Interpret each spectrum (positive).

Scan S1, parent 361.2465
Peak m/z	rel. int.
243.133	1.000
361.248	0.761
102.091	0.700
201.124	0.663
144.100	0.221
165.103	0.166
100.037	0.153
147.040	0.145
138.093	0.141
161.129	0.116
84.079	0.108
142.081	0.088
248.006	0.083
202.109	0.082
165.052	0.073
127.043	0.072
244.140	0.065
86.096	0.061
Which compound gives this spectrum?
[M+H]+ of C16H32N4O5, probably CC(=O)N(O)CCCCCNC(=O)CCC(=O)N(O)CCCCCN. Likely class: Fatty Acyls. Retention time: 1.5 min.
Assigned peaks: m/z 361.248 precursor; m/z 243.133 C11H19N2O4+; m/z 202.109 C9H16NO4+; m/z 201.124 C9H17N2O3+; m/z 165.103 C9H13N2O+; m/z 165.052 C4H9N2O5+; m/z 161.129 C7H17N2O2+; m/z 147.040 C4H7N2O4+; m/z 138.093 C8H12NO+; m/z 102.091 C5H12NO+; m/z 86.096 C5H12N+; m/z 84.079 C5H10N+
Structure candidates for C16H32N4O5 [M+H]+, most likely first: CC(=O)N(O)CCCCCNC(=O)CCC(=O)N(O)CCCCCN: 0.72; other: 0.28

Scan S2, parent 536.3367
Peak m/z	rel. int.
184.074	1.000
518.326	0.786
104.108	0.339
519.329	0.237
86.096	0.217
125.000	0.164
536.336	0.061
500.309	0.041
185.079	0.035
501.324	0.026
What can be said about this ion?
C26H51NO8P+; most likely C26H50NO8P as [M+H]+. No structure assigned. Likely class: Glycerophospholipids. Retention time: 3.1 min.
Assigned peaks: m/z 536.336 precursor; m/z 518.326 C26H49NO7P+ loss of H2O; m/z 500.309 C26H47NO6P+ loss of 2 H2O; m/z 125.000 C2H6O4P+; m/z 104.108 C5H14NO+; m/z 86.096 C5H12N+

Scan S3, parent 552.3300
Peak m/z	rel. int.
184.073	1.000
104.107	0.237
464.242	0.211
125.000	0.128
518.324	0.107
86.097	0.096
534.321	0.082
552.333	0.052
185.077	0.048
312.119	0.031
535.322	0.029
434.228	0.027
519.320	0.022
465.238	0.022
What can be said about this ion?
A weak lead: LPC 18:2;O2, C26H50NO9P, [M+H]+. Retention time: 3.1 min.
Assigned peaks: m/z 552.333 precursor; m/z 534.321 C26H49NO8P+ loss of H2O; m/z 464.242 C21H39NO8P+ loss of C5H12O; m/z 184.073 C5H15NO4P+; m/z 125.000 C2H6O4P+; m/z 104.107 C5H14NO+; m/z 86.097 C5H12N+

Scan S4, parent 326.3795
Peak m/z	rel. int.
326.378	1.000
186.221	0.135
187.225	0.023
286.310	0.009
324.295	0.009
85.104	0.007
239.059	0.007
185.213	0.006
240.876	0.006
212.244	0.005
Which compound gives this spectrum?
Tentatively Didecyl-dimethylammonium, CCCCCCCCCC[N+](C)(C)CCCCCCCCCC or a related isomer (C22H48N, [M]+). This scan alone may not settle the call. Retention time: 4.1 min.
Assigned peaks: m/z 326.378 precursor; m/z 186.221 C12H28N+
Structure candidates for C22H48N [M]+, most likely first: Didecyl-dimethylammonium, CCCCCCCCCC[N+](C)(C)CCCCCCCCCC: 0.54; other: 0.46

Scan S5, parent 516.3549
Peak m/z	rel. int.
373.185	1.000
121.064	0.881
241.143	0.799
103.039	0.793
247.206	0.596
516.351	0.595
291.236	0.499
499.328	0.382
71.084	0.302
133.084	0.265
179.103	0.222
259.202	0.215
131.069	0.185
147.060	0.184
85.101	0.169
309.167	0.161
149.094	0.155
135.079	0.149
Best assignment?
Tentatively CCCCCCCCCc1ccc(OCCOCCOCCOCCOCCOCC(=O)O)cc1 (C27H46O8, [M+NH4]+). Retention time: 4.1 min.
Assigned peaks: m/z 516.351 precursor; m/z 499.328 C27H47O8+ loss of NH3; m/z 373.185 C18H29O8+; m/z 247.206 C17H27O+; m/z 241.143 C13H21O4+; m/z 149.094 C10H13O+; m/z 135.079 C9H11O+; m/z 131.069 C6H11O3+; m/z 121.064 C8H9O+; m/z 103.039 C4H7O3+; m/z 85.101 C6H13+; m/z 71.084 C5H11+
Structure candidates for C27H46O8 [M+NH4]+, most likely first: CCCCCCCCCc1ccc(OCCOCCOCCOCCOCCOCC(=O)O)cc1: 0.59; CCC(C)CCC(CC)c1ccc(OCCOCCOCCOCCOCCOCC(=O)O)cc1: 0.04; other: 0.37

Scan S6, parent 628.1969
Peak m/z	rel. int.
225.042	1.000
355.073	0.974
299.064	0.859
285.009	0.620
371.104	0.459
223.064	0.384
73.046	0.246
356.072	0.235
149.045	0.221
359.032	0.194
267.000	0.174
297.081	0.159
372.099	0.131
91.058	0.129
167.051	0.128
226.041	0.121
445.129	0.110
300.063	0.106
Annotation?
Likely siloxane background ion. Retention time: 5.0 min.

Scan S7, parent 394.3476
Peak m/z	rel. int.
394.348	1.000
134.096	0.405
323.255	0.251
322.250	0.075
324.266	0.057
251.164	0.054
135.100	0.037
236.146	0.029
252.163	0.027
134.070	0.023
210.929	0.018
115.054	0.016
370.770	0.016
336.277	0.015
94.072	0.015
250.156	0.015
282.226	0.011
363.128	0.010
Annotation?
C28H44N+; most likely C28H43N as [M+H]+. No structure assigned. Likely class: Benzene and substituted derivatives. This scan alone may not settle the call. Retention time: 5.6 min.
Assigned peaks: m/z 394.348 precursor; m/z 324.266 C23H34N+ loss of C5H10; m/z 322.250 C23H32N+ loss of C5H12; m/z 134.096 C9H12N+
Structure candidates for C28H43N [M+H]+, most likely first: DODPA, CC(C)(C)CC(C)(C)c1ccc(Nc2ccc(C(C)(C)CC(C)(C)C)cc2)cc1: 0.30; CCC(C)(C)C(C)(C)c1ccc(Nc2ccc(C(C)(C)C(C)(C)CC)cc2)cc1: 0.04; CCCCCC(C)(C)c1ccc(Nc2ccc(C(C)(C)CCCCC)cc2)cc1: 0.03; other: 0.63

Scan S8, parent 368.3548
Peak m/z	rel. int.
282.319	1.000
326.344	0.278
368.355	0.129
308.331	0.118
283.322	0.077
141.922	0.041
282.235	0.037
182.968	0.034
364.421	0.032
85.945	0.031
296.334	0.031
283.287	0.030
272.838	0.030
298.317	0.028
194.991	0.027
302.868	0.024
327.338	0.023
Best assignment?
C23H46NO2+; most likely C23H45NO2 as [M+H]+. No structure assigned. Retention time: 5.7 min.
Assigned peaks: m/z 368.355 precursor; m/z 326.344 C21H44NO+ loss of C2H2O; m/z 308.331 C21H42N+ loss of C2H4O2; m/z 282.319 C19H40N+ loss of C4H6O2

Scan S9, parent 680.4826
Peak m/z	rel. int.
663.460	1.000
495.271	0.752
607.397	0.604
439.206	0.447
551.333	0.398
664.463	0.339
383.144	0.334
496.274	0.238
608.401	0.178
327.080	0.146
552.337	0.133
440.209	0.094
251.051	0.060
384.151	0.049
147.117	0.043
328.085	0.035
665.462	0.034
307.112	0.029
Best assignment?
[M+NH4]+ of C42H63O4P, probably Tris(2,4-di-tert-butylphenyl)phosphate, CC(C)(C)c1ccc(OP(=O)(Oc2ccc(C(C)(C)C)cc2C(C)(C)C)Oc2ccc(C(C)(C)C)cc2C(C)(C)C)c(C(C)(C)C)c1. Likely class: Organic phosphoric acids and derivatives. Retention time: 6.8 min.
Assigned peaks: m/z 663.460 C42H64O4P+ loss of NH3; m/z 607.397 C38H56O4P+ loss of C4H11N; m/z 551.333 C34H48O4P+; m/z 495.271 C30H40O4P+; m/z 439.206 C26H32O4P+; m/z 383.144 C22H24O4P+; m/z 147.117 C11H15+
Structure candidates for C42H63O4P [M+NH4]+, most likely first: Tris(2,4-di-tert-butylphenyl)phosphate, CC(C)(C)c1ccc(OP(=O)(Oc2ccc(C(C)(C)C)cc2C(C)(C)C)Oc2ccc(C(C)(C)C)cc2C(C)(C)C)c(C(C)(C)C)c1: 0.85; other: 0.15

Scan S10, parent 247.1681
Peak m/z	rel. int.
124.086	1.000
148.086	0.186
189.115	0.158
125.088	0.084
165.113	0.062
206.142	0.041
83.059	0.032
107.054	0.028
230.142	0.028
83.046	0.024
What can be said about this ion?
Tentative composition C12H19N6+. Retention time: 7.8 min.
Assigned peaks: m/z 206.142 C10H16N5+ loss of C2H3N; m/z 189.115 C10H13N4+ loss of C2H6N2; m/z 165.113 C8H13N4+ loss of C4H6N2; m/z 148.086 C8H10N3+ loss of C4H9N3; m/z 124.086 C6H10N3+

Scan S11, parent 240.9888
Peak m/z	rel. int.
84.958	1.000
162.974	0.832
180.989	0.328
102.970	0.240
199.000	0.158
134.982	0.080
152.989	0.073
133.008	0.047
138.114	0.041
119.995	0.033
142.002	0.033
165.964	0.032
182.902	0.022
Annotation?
Likely inorganic or metal-containing ion. Retention time: 7.9 min.

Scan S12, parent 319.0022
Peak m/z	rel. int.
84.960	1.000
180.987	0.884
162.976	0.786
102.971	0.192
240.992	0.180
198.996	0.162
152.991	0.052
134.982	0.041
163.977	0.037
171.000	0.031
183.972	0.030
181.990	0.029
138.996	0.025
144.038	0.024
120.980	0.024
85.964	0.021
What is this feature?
Likely inorganic or metal-containing ion. Retention time: 8.0 min.

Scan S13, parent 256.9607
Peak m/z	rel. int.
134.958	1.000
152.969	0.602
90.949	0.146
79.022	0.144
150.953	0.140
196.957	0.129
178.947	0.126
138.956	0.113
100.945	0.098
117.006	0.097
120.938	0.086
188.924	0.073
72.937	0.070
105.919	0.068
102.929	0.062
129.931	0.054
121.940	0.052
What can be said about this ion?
Likely inorganic or metal-containing ion. This scan alone may not settle the call. Retention time: 8.0 min.

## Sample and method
Instrument: Maxis II HD Bruker q-TOF
Run details: run type: standard; material: 1H-pyrrole-2-carboxylic acid
Dataset: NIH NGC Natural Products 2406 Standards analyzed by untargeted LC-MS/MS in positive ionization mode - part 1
